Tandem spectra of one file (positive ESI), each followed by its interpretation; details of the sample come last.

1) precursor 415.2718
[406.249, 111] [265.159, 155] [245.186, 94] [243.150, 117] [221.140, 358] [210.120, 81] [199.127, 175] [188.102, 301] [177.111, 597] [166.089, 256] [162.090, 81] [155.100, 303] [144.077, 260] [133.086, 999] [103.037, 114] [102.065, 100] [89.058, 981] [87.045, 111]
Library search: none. Formula: undetermined. Low-mass fragments fit 133.086 C6H13O3+, 102.065 C3H8N3O+. Observed at 197 s.

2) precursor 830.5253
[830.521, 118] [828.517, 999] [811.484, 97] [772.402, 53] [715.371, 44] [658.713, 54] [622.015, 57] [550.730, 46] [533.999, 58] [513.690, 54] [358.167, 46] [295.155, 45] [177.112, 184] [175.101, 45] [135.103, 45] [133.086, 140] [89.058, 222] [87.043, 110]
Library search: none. Formula: undetermined. Low-mass fragments fit 133.086 C6H13O3+, 87.043 C4H7O2+. Observed at 197 s.

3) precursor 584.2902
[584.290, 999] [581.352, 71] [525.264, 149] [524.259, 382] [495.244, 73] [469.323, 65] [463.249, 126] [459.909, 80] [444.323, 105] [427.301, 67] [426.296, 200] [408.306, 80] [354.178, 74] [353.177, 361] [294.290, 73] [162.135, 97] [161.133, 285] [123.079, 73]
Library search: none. Formula: undetermined. Observed at 223 s.

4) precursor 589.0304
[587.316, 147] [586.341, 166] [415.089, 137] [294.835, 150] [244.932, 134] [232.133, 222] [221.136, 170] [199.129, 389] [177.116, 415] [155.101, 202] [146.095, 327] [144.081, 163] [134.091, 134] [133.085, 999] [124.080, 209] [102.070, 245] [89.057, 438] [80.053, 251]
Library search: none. Formula: undetermined. Low-mass fragments fit 133.085 C6H13O3+. Observed at 248 s.

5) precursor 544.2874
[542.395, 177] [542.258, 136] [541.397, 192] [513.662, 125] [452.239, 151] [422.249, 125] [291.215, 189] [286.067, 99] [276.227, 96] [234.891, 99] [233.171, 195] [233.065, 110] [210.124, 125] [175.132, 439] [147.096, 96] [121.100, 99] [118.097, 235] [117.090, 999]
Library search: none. Formula: undetermined. Low-mass fragments fit 121.100 C9H13+, 118.097 C4H12N3O+. Observed at 283 s.

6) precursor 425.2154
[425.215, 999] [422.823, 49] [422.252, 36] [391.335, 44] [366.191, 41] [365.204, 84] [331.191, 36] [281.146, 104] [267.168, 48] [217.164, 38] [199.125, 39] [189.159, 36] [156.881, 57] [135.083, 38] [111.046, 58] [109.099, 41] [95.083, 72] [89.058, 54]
Tentatively Cinitapride, CCOc1cc(N)c([N+](=O)[O-])cc1C(=O)NC1CCN(CC2CC=CCC2)CC1 or a related isomer (C21H30N4O4, [M+Na]+). Observed at 404 s.

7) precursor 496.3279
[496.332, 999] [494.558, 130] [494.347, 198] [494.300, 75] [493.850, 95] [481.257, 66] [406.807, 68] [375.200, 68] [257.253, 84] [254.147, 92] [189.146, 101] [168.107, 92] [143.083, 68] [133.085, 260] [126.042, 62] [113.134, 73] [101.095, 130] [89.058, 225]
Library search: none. Formula: undetermined. Low-mass fragments fit 133.085 C6H13O3+. Observed at 448 s.

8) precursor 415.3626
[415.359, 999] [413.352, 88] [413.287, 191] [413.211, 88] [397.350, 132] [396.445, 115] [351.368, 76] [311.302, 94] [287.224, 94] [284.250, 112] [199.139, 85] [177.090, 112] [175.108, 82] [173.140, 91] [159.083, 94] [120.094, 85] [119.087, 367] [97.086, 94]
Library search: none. Formula: undetermined. Losses from the precursor: H2O to 397.350. Observed at 498 s.

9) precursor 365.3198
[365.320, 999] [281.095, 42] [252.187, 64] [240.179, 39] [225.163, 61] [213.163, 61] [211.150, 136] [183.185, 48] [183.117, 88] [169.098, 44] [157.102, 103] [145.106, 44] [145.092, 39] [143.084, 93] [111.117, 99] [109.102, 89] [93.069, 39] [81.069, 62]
Best ion formula, uncertain: C27H41+. Observed at 538 s.

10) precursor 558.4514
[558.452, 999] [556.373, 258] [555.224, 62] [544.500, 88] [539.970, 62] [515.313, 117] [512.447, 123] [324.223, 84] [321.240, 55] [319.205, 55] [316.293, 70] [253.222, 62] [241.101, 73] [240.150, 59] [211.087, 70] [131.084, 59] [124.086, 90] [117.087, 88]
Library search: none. Formula: undetermined. Low-mass fragments fit 131.084 C10H11+, 124.086 C6H10N3+. Observed at 601 s.

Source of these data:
Organism: Homo sapiens
Acquired on: maXis impact HD
Material: stool (fecal swab)
Method: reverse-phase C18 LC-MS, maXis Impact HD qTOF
Extract: 90% ethanol-water
Project: American Gut Phase 1 - Metabolomics
